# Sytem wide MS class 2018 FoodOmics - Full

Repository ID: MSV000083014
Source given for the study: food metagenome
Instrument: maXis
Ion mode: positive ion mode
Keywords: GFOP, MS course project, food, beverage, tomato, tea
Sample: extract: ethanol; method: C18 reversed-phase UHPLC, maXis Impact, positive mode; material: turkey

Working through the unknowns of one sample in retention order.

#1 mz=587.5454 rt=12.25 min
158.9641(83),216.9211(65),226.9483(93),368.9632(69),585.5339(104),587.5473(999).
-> Reads as inorganic or metal-containing ion.

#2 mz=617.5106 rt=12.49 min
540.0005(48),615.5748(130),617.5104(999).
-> Reads as inorganic or metal-containing ion. A better scan would help confirm this.

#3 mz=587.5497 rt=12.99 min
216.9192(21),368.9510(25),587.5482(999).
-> Reads as inorganic or metal-containing ion. A better scan would help confirm this.

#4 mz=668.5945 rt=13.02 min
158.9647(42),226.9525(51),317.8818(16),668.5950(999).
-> Composition C42H79NNaO3+; not identified further. Another ion of the same compound would help confirm this.

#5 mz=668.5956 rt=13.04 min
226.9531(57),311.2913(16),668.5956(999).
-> Composition C42H79NNaO3+; not identified further. Another ion of the same compound would help confirm this.

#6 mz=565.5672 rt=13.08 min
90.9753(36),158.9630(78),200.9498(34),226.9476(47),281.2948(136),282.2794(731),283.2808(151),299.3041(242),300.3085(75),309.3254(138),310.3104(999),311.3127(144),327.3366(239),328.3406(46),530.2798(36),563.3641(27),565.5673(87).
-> Likely N-[2-(hexadecanoylamino)ethyl]octadecanamide, CCCCCCCCCCCCCCCCCC(=O)NCCNC(=O)CCCCCCCCCCCCCCC or a close isomer (C36H72N2O2, [M+H]+).
Assigned peaks: m/z 565.5673 C36H73N2O2+ (precursor); m/z 327.3366 C20H43N2O+; m/z 310.3104 C20H40NO+; m/z 309.3254 C20H41N2+; m/z 299.3041 C18H39N2O+; m/z 282.2794 C18H36NO+; m/z 281.2948 C18H37N2+
Ranked candidates for C36H72N2O2 [M+H]+: N-[2-(hexadecanoylamino)ethyl]octadecanamide, CCCCCCCCCCCCCCCCCC(=O)NCCNC(=O)CCCCCCCCCCCCCCC (0.73); other (0.27)

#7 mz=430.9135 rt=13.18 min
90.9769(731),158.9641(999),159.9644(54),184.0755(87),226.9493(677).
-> Reads as inorganic or metal-containing ion.

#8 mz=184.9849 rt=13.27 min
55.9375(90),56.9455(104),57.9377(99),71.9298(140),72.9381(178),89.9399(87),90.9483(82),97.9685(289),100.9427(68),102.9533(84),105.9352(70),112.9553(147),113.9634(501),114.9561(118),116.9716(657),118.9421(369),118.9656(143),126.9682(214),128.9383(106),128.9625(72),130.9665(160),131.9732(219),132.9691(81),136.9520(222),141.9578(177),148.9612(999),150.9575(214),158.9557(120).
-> Reads as inorganic or metal-containing ion.

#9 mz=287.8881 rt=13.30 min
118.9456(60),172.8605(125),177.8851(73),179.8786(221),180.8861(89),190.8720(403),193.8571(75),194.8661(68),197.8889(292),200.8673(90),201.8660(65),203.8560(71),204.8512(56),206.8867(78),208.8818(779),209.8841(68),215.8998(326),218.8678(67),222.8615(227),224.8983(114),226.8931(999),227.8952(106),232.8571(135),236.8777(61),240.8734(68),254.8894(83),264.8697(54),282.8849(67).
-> Reads as inorganic or metal-containing ion.

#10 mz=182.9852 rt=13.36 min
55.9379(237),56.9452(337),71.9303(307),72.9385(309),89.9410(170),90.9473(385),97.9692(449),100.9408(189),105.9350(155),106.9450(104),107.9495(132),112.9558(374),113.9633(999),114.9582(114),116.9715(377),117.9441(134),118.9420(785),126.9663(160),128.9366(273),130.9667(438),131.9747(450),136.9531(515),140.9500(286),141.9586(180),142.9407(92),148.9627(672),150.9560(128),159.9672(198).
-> Reads as inorganic or metal-containing ion.
